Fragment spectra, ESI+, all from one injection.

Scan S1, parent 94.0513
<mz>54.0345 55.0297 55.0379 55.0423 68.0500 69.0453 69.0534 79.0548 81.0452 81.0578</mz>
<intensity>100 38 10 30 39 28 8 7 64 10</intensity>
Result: Small ions: 81.0452 C4H5N2+, 55.0297 C2H3N2+, 54.0345 C3H4N+. Observed at 1087 s.

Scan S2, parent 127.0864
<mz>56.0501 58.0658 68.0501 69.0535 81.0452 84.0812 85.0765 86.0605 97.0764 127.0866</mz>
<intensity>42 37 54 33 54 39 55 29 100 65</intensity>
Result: C6H11N2O+; most likely C6H10N2O as [M+H]+. No structure assigned. Confidence 0.82. Observed at 1175 s.
Assigned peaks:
- m/z 56.0501 C3H6N+ (loss of C3H5NO)
- m/z 58.0658 C3H8N+ (loss of C3H3NO)
- m/z 68.0501 C4H6N+ (loss of C2H5NO)
- m/z 81.0452 C4H5N2+ (loss of C2H6O)
- m/z 84.0812 C5H10N+ (loss of HNCO)
- m/z 85.0765 C4H9N2+ (loss of C2H2O)
- m/z 86.0605 C4H8NO+ (loss of C2H3N)
- m/z 97.0764 C5H9N2+ (loss of CH2O)
- m/z 127.0866 precursor

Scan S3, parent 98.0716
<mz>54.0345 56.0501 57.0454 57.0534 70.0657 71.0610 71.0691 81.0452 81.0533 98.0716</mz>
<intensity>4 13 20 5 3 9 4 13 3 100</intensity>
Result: Tentative formulas, best first: C4H8N3+ (69% of fragment height). The first would be C4H7N3 as [M+H]+. Assuming C4H8N3+: fragment formulas: 81.0452 C4H5N2+, 71.0610 C3H7N2+, 57.0454 C2H5N2+, 56.0501 C3H6N+, 54.0345 C3H4N+. Precursor loses NH3 to 81.0452, HCN to 71.0610. Observed at 1186 s.

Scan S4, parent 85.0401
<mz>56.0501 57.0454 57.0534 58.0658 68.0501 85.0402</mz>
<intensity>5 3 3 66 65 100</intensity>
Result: Unassigned. Observed at 1208 s.

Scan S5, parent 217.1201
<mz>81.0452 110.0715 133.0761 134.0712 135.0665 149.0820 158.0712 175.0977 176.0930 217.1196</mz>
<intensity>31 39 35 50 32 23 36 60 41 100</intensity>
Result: Best ion formula, uncertain: C10H13N6+. Confidence 0.74. Observed at 1218 s.
Assigned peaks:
- m/z 81.0452 C4H5N2+ (loss of C6H8N4)
- m/z 110.0715 C5H8N3+ (loss of C5H5N3)
- m/z 133.0761 C8H9N2+ (loss of C2H4N4)
- m/z 134.0712 C7H8N3+ (loss of C3H5N3)
- m/z 135.0665 C6H7N4+ (loss of C4H6N2)
- m/z 149.0820 C7H9N4+ (loss of C3H4N2)
- m/z 158.0712 C9H8N3+ (loss of CH5N3)
- m/z 175.0977 C9H11N4+ (loss of CH2N2)
- m/z 176.0930 C8H10N5+ (loss of C2H3N)
- m/z 217.1196 precursor

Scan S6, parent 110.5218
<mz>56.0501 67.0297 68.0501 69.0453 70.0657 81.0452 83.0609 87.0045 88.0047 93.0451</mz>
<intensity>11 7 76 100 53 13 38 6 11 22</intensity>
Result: Unknown. Observed at 1274 s.

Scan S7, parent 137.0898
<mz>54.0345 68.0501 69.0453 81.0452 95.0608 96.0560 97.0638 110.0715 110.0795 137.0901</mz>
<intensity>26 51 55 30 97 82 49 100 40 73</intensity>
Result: Best ion formula, uncertain: C7H10N3+. The selected precursor is its M+1 isotope peak. Confidence 0.76. Observed at 1317 s.

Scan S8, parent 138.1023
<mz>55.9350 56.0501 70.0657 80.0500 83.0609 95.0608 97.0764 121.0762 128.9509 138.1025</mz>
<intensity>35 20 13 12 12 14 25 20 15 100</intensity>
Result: Composition C7H12N3+; not identified further. Confidence 1.00. Observed at 1328 s.
Assigned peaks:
- m/z 56.0501 C3H6N+ (loss of C4H6N2)
- m/z 70.0657 C4H8N+ (loss of C3H4N2)
- m/z 80.0500 C5H6N+ (loss of C2H6N2)
- m/z 83.0609 C4H7N2+ (loss of C3H5N)
- m/z 95.0608 C5H7N2+ (loss of C2H5N)
- m/z 97.0764 C5H9N2+ (loss of C2H3N)
- m/z 121.0762 C7H9N2+ (loss of NH3)
- m/z 138.1025 precursor

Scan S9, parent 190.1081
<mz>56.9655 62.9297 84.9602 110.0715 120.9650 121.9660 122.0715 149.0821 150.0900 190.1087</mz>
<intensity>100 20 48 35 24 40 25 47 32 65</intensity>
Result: Best ion formula, uncertain: C9H12N5+. A better scan would help confirm this. Much of the strong signal is not assigned to this ion. Observed at 1328 s.

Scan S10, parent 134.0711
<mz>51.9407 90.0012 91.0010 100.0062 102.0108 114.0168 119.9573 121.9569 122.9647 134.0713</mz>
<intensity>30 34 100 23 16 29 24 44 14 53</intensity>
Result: C7H8N3+; most likely C7H7N3 as [M+H]+. No structure assigned. Much of the strong signal is not assigned to this ion. Observed at 1328 s.

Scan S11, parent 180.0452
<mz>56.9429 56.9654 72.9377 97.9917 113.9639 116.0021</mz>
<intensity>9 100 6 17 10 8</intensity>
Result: Likely calcium adduct ion: CaC6H10N3O+. Confidence 0.94. Observed at 1331 s.

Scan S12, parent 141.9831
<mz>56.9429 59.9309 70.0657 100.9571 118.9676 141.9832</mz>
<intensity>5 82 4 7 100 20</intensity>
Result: Likely inorganic or metal-containing ion. A better scan would help confirm this. Confidence 0.75. Observed at 1332 s.

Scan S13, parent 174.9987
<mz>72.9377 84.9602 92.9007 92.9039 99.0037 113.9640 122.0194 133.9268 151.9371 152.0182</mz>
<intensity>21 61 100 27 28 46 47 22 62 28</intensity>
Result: Likely inorganic or metal-containing ion. Confidence 0.80. Observed at 1335 s.

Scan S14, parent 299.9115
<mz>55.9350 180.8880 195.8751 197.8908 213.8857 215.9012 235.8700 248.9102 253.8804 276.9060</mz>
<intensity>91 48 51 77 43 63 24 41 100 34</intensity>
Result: Likely inorganic or metal-containing ion. Confidence 0.80. Observed at 1358 s.

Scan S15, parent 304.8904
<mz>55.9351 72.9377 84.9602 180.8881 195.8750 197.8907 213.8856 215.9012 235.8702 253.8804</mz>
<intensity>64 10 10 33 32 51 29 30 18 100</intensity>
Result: Likely inorganic or metal-containing ion. Confidence 0.80. Observed at 1363 s.

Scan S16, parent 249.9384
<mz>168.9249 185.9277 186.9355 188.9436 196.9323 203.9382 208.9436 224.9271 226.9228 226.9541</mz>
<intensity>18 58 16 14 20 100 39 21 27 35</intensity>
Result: Likely inorganic or metal-containing ion. Confidence 0.80. Observed at 1364 s.

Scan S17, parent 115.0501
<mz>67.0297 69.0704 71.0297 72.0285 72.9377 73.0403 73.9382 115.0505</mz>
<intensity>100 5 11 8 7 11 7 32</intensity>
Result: Best ion formula, uncertain: C4H7N2O2+. Confidence 0.62. Observed at 1372 s.
Assigned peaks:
- m/z 67.0297 C3H3N2+ (loss of CH4O2)
- m/z 73.0403 C2H5N2O+ (loss of C2H2O)
- m/z 115.0505 precursor

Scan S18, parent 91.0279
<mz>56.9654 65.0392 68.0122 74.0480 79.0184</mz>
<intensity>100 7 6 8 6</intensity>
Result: No annotation. Observed at 1425 s.

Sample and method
Source: Arabidopsis thaliana
Acquired on: Q Exactive
Preparation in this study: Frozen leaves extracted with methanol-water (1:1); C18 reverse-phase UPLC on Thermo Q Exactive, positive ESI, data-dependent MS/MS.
Material: leaves
Extract: methanol-water (1:1)
Genotype: sulfotransferase 2a mutant
Setting: ambient light
Method: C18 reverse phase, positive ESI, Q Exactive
Treatment: wounding
Time: 6 h after wounding
Study: Athaliana WT mutant 0-6h positive mode
